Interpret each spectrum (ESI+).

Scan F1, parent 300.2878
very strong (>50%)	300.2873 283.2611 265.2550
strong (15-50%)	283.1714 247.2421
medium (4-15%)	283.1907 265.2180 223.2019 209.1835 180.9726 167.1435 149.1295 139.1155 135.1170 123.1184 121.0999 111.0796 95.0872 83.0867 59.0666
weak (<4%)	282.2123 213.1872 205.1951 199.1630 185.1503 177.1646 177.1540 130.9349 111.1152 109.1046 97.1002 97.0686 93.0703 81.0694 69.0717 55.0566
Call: Neutral losses: NH3 to 283.2611. Retention 198 s.

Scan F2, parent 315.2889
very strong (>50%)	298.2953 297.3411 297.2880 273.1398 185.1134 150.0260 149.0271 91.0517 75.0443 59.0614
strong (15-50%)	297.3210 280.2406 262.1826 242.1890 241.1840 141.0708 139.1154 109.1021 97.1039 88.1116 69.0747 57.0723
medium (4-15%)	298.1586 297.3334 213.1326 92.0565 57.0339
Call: Low-mass fragments fit 109.1021 C8H13+, 88.1116 C5H14N+, 75.0443 C3H7O2+, 59.0614 C2H7N2+, 57.0339 C3H5O+. Retention 199 s.

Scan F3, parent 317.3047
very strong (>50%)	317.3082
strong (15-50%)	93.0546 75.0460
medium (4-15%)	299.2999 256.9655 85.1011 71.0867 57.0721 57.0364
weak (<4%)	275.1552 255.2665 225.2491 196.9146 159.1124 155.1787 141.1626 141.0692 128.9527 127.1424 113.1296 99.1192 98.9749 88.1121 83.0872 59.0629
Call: Low-mass fragments fit 155.1787 C11H23+, 93.0546 C3H9O3+, 88.1121 C5H14N+, 85.1011 C6H13+. Retention 199 s.

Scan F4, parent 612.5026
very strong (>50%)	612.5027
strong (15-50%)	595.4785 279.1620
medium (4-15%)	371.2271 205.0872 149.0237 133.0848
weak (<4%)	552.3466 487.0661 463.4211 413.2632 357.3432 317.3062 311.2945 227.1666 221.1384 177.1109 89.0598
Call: Tentative composition C32H70NO9+. (p = 0.59). Retention 200 s.
Possible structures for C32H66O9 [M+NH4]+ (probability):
- CCCCCCCCCCCCCCCCOCCOCCOCCOCCOCCOCCOCCOCCO (0.34)
- something else (0.66)
Peak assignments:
- 612.5027 precursor
- 595.4785 C32H67O9+
- 371.2271 C16H35O9+
- 317.3062 C19H41O3+
- 205.0872 C12H13O3+
- 149.0237 C8H5O3+

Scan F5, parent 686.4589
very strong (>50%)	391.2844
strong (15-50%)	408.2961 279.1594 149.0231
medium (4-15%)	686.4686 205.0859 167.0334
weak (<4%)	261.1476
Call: Formula candidates: C40H64NO8+ 0.12. Retention 200 s.

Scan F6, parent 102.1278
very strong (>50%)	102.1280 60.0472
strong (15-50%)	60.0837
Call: Tentative composition C6H16N+. Retention 201 s.

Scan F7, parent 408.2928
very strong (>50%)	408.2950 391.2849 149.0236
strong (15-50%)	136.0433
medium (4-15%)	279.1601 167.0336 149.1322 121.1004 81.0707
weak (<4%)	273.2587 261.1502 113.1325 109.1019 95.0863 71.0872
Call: Tentative composition C24H42NO2S+. A better scan would help confirm this. Much of the strong signal is not assigned to this ion. Retention 202 s.

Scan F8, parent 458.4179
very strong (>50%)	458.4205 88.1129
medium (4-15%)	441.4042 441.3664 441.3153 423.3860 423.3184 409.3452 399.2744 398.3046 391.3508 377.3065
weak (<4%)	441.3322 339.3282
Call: Tentative composition C27H56NO4+. A better scan would help confirm this. (p = 0.73). Retention 203 s.
Peak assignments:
- 458.4205 precursor
- 423.3860 C27H51O3+
- 88.1129 C5H14N+

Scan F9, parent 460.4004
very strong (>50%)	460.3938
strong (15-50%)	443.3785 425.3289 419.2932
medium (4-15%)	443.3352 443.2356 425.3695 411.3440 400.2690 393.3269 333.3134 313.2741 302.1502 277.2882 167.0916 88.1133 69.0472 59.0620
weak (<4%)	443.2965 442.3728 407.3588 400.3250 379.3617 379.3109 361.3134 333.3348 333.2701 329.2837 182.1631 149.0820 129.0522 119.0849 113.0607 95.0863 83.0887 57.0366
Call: Low-mass fragments fit 119.0849 C9H11+, 113.0607 C6H9O2+, 95.0863 C7H11+. Retention 204 s.

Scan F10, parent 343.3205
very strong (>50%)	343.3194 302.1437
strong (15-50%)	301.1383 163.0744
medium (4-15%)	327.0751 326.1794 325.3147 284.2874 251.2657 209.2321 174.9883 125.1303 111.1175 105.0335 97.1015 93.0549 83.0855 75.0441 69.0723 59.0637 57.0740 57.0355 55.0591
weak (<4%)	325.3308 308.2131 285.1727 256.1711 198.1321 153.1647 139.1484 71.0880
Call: The ion is C21H43O3+. Retention 206 s.

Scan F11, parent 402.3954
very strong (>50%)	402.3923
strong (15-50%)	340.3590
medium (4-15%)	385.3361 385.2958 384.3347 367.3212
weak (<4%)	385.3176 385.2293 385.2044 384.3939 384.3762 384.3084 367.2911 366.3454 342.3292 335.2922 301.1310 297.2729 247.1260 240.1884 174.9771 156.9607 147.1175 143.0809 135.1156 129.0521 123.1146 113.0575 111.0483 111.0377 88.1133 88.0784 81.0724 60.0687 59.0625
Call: Tentative composition C24H52NO3+. Retention 207 s.

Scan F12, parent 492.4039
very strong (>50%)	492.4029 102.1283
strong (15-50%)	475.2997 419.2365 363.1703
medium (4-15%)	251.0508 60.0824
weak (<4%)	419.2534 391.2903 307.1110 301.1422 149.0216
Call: Tentative composition C28H55NNaO4+. Another ion of the same compound would help confirm this. (p = 0.75). Retention 207 s.
Peak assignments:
- 492.4029 precursor
- 102.1283 C6H16N+

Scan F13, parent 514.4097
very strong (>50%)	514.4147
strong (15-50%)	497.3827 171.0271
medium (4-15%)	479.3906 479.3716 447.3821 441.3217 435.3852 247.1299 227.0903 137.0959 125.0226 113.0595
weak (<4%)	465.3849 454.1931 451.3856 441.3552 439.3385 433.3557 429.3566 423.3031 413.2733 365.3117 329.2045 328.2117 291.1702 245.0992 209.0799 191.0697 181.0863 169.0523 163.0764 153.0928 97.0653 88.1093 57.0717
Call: Neutral losses: NH3 to 497.3827, H2O + NH3 to 479.3716. Low-mass fragments fit 97.0653 C6H9O+. Retention 208 s.

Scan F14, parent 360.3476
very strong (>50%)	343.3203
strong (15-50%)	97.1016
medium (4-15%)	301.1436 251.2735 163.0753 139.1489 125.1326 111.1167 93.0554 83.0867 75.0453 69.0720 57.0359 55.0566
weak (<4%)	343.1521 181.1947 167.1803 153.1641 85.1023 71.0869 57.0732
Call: Tentatively the lipid MG O-18:1 (C21H42O3, [M+NH4]+). (p = 0.66). Retention 209 s.
Peak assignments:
- 343.3203 C21H43O3+
- 251.2735 C18H35+
- 139.1489 C10H19+
- 125.1326 C9H17+
- 111.1167 C8H15+
- 97.1016 C7H13+
- 93.0554 C3H9O3+

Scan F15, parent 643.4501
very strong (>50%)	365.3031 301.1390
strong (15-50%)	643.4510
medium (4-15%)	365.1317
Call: Tentative composition C37H64NaO7+. (p = 0.65). Retention 210 s.
Peak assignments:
- 643.4510 precursor
- 301.1390 C16H22NaO4+

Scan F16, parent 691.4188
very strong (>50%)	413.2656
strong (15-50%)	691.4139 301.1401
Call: Tentative composition C40H60NaO8+. A better scan would help confirm this. (p = 0.88). Retention 216 s.
Peak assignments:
- 691.4139 precursor
- 413.2656 C24H38NaO4+
- 301.1401 C16H22NaO4+

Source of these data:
Sample origin: Mus musculus
Run details: treatment: palmitate + oleate; method: QTOF positive mode; genotype: RAGE knockout; material: macrophages
Data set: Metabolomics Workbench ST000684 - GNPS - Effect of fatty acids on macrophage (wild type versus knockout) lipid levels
